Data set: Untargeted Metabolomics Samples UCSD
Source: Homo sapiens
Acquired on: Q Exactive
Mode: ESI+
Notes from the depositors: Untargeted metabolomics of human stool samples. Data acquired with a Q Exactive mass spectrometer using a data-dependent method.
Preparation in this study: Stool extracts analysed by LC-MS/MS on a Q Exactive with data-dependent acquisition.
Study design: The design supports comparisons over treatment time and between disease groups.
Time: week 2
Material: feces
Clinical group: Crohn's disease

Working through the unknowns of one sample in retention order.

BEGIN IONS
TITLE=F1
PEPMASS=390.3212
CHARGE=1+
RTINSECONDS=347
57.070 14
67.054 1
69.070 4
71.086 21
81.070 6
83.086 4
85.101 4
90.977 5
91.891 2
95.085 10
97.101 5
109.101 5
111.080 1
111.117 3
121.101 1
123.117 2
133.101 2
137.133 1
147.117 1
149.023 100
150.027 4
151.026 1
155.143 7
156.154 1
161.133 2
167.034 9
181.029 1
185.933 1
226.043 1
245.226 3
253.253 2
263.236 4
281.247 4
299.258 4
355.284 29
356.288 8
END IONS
C21H44NO5+; most likely C21H40O5 as [M+NH4]+. No structure assigned.

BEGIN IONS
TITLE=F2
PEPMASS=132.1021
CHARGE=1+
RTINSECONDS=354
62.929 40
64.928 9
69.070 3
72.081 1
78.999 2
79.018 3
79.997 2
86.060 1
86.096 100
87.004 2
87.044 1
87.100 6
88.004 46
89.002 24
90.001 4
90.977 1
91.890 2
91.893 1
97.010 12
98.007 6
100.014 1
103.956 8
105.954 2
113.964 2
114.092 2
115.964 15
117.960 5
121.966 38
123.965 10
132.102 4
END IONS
[M+H]+ of C6H13NO2; a weak lead is Leucine, CC(C)CC(N)C(=O)O or something close to it. Much of the strong signal is not assigned to this ion.

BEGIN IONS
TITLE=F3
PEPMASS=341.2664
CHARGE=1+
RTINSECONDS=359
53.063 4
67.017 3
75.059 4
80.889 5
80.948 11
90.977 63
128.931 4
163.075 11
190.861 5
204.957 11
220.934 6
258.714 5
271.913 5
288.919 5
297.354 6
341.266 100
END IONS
Composition C18H38NaO4+; not identified further. Another ion of the same compound would help confirm this.

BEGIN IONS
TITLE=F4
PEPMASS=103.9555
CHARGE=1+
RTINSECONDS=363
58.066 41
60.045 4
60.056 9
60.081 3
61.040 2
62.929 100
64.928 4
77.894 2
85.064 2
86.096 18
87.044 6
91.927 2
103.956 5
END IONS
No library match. No confident formula.

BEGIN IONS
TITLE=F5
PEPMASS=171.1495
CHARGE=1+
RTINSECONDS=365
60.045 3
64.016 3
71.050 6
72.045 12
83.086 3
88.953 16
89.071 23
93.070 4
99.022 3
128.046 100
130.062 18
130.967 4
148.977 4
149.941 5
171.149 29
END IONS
Ion formula probably C9H19N2O+. This spectrum alone may not be enough to confirm it. Much of the strong signal is not assigned to this ion.

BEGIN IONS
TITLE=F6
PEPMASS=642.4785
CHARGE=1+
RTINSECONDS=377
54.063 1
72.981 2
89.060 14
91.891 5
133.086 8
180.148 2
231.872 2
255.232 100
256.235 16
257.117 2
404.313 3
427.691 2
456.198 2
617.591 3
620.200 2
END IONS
[M+NH4]+ of C32H64O11; a weak lead is CCCCCCCCCCCCCC(=O)OCCOCCOCCOCCOCCOCCOCCOCCOCCO or something close to it. Likely class: Fatty Acyls.
Peaks:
- m/z 89.060 C4H9O2+
- m/z 133.086 C6H13O3+
- m/z 255.232 C16H31O2+
Ranked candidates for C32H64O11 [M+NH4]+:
- CCCCCCCCCCCCCC(=O)OCCOCCOCCOCCOCCOCCOCCOCCOCCO: 67%
- something else: 33%

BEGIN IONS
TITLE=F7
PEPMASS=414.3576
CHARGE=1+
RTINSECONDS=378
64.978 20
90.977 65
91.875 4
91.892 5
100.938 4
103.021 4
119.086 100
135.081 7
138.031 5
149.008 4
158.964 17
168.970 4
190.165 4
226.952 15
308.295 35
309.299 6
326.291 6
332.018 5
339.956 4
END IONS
Ion formula probably C24H48NO4+.
Peaks:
- m/z 119.086 C9H11+
- m/z 135.081 C9H11O+
- m/z 308.295 C20H38NO+

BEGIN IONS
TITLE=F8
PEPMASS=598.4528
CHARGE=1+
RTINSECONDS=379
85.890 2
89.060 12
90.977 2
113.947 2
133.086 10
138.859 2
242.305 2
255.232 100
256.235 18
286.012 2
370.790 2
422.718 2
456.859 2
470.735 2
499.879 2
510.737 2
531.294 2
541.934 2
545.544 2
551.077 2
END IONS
Ion formula probably C30H64NO10+. This spectrum alone may not be enough to confirm it.
Peaks:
- m/z 89.060 C4H9O2+
- m/z 133.086 C6H13O3+
- m/z 255.232 C16H31O2+

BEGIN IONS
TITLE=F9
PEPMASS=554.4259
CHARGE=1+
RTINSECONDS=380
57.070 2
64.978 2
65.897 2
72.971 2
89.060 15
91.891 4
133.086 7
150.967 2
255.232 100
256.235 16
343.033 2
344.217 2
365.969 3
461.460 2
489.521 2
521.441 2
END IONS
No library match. Formula candidates: C28H60NO9+ 0.54. Assuming C28H60NO9+: peaks explained: 255.232 C16H31O2+, 133.086 C6H13O3+, 89.060 C4H9O2+.

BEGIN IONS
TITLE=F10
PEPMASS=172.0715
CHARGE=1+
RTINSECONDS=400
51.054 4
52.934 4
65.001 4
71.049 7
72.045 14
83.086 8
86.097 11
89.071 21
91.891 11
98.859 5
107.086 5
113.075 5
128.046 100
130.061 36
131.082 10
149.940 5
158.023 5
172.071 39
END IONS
[M+H]+ of C6H9N3O3, probably Metronidazole, Cc1ncc([N+](=O)[O-])n1CCO.
Peaks:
- m/z 71.049 C4H7O+
- m/z 72.045 C3H6NO+
- m/z 89.071 C3H9N2O+ (loss of C3HNO2)
- m/z 128.046 C4H6N3O2+ (loss of C2H4O)
- m/z 130.061 C4H8N3O2+ (loss of C2H2O)
- m/z 172.071 C6H10N3O3+ precursor
Ranked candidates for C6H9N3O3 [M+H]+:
- Metronidazole, Cc1ncc([N+](=O)[O-])n1CCO: 76%
- something else: 24%

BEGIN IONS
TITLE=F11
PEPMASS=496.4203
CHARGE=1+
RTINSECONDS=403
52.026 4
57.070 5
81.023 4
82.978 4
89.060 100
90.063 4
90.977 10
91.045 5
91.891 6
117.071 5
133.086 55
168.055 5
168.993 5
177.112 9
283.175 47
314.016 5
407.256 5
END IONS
C26H58NO7+; most likely C26H54O7 as [M+NH4]+. No structure assigned.
Peaks:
- m/z 57.070 C4H9+
- m/z 117.071 C9H9+
- m/z 283.175 C12H27O7+
Ranked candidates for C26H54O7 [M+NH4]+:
- 3,6,9,12,15,18-Hexaoxadotriacontan-1-ol, CCCCCCCCCCCCCCOCCOCCOCCOCCOCCOCCO: 30%
- CCCCCCCCCCCCC(C)OCCOCCOCCOCCOCCOCCO (in silico): 7%
- something else: 63%

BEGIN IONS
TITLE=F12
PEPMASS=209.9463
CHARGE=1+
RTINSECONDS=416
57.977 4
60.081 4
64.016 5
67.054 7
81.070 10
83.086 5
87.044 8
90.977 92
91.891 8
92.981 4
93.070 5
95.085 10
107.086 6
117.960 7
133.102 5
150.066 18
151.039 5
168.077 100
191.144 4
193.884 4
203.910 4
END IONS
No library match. No confident formula.

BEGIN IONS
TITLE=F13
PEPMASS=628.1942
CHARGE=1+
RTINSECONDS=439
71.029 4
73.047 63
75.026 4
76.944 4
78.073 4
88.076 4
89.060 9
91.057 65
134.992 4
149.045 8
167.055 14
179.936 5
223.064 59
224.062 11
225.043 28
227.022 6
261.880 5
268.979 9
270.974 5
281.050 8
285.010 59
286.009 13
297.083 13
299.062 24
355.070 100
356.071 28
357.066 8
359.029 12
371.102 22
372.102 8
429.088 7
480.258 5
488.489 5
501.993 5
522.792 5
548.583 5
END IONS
Likely siloxane background ion.

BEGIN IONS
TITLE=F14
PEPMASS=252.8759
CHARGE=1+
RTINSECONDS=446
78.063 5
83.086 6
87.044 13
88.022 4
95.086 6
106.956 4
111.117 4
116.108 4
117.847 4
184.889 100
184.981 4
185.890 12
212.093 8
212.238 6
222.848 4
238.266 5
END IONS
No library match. No confident formula.

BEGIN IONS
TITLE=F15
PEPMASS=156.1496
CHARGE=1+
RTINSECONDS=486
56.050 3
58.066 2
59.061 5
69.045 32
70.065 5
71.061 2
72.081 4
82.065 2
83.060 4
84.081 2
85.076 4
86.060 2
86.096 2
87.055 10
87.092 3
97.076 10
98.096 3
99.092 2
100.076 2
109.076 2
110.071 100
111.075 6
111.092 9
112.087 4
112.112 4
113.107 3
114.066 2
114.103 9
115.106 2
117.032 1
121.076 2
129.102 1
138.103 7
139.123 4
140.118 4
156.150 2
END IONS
C8H18N3+; most likely C8H17N3 as [M+H]+. No structure assigned. Much of the strong signal is not assigned to this ion.
